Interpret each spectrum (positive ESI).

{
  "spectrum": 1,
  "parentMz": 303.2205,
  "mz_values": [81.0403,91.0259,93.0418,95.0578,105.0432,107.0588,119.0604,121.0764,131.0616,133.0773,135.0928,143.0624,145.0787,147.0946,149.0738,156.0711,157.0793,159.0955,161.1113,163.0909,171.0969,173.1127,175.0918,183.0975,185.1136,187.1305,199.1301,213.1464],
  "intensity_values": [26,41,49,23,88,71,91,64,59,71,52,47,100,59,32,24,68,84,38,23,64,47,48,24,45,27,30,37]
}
No formula scored well. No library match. Retention 4.5 min.

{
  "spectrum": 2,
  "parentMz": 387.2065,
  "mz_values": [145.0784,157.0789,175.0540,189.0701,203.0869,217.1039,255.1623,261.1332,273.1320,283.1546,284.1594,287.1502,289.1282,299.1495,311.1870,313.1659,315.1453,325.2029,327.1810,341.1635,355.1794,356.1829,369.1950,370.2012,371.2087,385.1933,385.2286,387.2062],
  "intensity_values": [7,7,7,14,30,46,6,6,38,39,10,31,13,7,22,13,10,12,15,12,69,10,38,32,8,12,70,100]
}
Mass differences fit H2O to 369.1950, CH4O to 355.1794, C2H6O to 341.1635. No formula scored well. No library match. Retention 4.5 min.

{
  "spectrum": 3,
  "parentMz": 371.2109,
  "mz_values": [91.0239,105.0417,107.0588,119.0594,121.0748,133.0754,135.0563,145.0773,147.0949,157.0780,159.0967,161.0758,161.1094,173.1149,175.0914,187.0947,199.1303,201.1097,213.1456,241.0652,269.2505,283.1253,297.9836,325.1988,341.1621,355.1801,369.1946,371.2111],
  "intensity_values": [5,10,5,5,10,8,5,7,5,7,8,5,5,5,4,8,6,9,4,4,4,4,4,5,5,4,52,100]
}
Best ion formula, uncertain: C23H28N2NaO+. A better scan would help confirm this. Retention 4.5 min.

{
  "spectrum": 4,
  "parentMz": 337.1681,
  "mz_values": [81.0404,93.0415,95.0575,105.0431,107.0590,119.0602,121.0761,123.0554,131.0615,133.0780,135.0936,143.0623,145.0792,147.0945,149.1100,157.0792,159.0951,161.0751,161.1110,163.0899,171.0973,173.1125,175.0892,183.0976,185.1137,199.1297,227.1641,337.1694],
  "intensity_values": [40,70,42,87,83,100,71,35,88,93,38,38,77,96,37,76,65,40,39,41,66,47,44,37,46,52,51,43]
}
Small ions: 123.0554 C6H7N2O+, 119.0602 C7H7N2+. No formula scored well. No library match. Retention 4.6 min.

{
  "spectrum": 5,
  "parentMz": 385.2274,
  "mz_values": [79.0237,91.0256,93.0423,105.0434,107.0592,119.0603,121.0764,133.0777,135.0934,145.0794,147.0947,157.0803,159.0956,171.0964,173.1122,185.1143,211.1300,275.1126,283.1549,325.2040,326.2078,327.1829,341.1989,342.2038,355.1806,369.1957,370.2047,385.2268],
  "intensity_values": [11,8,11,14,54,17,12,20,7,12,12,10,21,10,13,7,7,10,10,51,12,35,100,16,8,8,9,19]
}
Small ions: 119.0603 C7H7N2+. No formula scored well. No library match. Retention 4.6 min.

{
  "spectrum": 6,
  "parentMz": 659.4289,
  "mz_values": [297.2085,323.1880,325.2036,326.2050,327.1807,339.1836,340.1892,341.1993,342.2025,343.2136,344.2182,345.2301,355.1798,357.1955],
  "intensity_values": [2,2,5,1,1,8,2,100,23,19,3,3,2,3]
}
Best ion formula, uncertain: C40H60NaO6+. Another ion of the same compound would help confirm this. Some main peaks are unassigned, so the spectrum may be mixed. Retention 4.6 min.

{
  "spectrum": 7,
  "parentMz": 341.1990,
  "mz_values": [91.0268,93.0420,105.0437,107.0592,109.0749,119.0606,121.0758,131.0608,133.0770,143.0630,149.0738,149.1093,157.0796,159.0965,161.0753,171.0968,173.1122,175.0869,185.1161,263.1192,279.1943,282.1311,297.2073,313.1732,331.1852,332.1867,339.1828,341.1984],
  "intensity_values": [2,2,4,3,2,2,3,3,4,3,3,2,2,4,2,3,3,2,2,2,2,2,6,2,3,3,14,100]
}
Small ions: 119.0606 C7H7N2+. No formula scored well. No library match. Retention 4.6 min.

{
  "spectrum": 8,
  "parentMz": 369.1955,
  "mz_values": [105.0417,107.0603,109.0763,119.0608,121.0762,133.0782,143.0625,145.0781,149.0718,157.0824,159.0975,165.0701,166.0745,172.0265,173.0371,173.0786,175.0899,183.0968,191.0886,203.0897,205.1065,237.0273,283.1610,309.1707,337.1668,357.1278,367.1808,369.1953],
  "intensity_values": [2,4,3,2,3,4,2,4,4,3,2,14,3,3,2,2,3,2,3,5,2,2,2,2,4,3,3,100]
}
Small ions: 119.0608 C7H7N2+, 109.0763 C6H9N2+, 107.0603 C6H7N2+. No formula scored well. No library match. Retention 4.7 min.

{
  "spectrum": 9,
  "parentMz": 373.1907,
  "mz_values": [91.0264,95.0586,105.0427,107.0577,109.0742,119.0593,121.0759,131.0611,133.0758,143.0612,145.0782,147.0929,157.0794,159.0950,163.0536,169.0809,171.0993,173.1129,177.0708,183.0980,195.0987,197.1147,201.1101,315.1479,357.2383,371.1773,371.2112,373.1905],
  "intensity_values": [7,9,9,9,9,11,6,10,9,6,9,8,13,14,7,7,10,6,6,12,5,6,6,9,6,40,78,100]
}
No formula scored well. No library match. Retention 4.7 min.

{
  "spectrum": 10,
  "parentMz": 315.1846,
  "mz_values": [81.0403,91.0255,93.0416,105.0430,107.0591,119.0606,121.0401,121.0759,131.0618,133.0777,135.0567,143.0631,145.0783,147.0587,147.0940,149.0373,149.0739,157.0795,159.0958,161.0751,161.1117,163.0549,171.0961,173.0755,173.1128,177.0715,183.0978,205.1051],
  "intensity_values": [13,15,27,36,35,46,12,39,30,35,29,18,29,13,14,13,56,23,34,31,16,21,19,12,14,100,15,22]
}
Small ions: 119.0606 C7H7N2+. No formula scored well. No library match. Retention 4.7 min.

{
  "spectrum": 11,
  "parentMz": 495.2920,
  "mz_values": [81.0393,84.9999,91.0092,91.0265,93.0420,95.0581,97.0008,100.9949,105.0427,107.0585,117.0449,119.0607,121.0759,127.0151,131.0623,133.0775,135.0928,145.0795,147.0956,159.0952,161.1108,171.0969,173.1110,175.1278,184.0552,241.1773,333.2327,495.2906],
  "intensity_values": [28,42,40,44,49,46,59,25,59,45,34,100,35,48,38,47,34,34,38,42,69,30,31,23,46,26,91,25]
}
Small ions: 119.0607 C7H7N2+, 117.0449 C7H5N2+. No formula scored well. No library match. Retention 4.7 min.

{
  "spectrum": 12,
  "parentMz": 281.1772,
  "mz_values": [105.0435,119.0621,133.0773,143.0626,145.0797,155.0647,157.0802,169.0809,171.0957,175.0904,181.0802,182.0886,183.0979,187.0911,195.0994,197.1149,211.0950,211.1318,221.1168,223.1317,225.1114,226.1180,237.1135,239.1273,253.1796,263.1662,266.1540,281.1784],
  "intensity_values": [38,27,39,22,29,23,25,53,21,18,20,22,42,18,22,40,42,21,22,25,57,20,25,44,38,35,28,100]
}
Mass differences fit H2O to 263.1662. No formula scored well. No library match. Retention 4.9 min.

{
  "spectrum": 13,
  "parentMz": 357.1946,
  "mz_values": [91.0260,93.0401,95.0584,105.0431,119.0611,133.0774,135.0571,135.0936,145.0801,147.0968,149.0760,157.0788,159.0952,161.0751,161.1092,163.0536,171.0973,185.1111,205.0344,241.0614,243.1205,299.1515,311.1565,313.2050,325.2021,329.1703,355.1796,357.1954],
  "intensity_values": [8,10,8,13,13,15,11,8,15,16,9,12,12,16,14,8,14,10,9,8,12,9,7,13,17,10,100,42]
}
Mass differences fit CO2 to 313.2050. No formula scored well. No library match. Retention 4.9 min.

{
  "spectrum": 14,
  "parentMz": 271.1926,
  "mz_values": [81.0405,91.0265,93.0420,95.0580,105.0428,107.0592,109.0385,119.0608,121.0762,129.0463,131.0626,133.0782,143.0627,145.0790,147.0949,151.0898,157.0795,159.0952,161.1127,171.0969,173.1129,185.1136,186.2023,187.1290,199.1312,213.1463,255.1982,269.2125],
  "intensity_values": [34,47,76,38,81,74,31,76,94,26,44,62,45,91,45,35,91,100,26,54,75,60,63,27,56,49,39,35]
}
Small ions: 119.0608 C7H7N2+. No formula scored well. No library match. Retention 5.0 min.

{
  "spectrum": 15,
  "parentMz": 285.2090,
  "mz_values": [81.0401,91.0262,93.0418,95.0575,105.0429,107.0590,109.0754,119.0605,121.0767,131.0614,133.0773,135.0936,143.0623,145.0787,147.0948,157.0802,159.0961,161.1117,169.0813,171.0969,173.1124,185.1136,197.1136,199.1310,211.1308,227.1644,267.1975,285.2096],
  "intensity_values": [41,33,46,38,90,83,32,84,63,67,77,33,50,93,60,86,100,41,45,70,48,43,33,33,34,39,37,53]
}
Mass differences fit H2O to 267.1975. Small ions: 119.0605 C7H7N2+. No formula scored well. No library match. Retention 5.0 min.

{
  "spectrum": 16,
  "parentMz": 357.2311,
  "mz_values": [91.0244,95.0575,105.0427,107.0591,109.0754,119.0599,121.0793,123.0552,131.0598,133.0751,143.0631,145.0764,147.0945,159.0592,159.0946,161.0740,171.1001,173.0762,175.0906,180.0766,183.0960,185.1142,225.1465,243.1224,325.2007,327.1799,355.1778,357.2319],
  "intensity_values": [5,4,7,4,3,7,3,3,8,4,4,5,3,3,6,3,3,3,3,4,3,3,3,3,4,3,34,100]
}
Small ions: 123.0552 C6H7N2O+, 119.0599 C7H7N2+. No formula scored well. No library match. Retention 5.0 min.

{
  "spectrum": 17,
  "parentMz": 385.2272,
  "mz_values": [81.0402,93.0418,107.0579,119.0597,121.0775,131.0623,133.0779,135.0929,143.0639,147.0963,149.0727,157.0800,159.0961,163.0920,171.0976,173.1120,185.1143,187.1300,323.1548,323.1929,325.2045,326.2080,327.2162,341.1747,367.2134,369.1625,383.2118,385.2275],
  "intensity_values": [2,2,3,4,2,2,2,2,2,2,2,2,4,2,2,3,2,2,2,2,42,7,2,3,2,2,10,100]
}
Mass differences fit C2H4O2 to 325.2045. Tentative formulas, best first: C17H39O5P2+ (score 0.43, explains 44%). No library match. Retention 5.0 min.

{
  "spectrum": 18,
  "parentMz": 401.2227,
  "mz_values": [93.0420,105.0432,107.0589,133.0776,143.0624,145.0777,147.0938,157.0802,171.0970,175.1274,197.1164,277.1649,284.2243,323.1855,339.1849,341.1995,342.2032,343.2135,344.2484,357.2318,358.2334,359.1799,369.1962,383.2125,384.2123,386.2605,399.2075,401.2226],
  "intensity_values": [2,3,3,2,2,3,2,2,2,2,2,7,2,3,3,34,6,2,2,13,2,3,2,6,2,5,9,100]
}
Mass differences fit H2O to 383.2125, CO2 to 357.2318. Tentative formulas, best first: C17H39O6P2+ (score 0.62, explains 49%). Top candidate: [M+H]+ of C17H38O6P2. If C17H39O6P2+: main product ions: 383.2125 C17H37O5P2+, 369.1962 C16H35O5P2+, 357.2318 C16H39O4P2+, 341.1995 C15H35O4P2+, 339.1849 C15H33O4P2+, 197.1164 C11H17O3+. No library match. Retention 5.0 min.

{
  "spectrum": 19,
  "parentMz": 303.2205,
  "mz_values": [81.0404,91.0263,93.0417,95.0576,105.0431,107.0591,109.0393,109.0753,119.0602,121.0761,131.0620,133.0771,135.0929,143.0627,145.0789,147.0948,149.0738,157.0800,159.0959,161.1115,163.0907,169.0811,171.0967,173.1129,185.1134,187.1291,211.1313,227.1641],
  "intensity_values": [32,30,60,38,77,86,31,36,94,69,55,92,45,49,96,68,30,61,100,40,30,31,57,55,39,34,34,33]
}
No formula scored well. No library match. Retention 5.0 min.

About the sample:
Source: Sarcophyton glaucum
Instrument: maXis
Method: C18 reverse phase, ESI positive, maXis
Material: soft coral crude extract
Extract: dichloromethane-methanol (1:1)
Setting: Turtle Cove
Latitude and longitude as deposited: 7.08 N, 134.26 E
Strain: S. glaucum clade D
Project: Sarcophyton coral samples from Palau
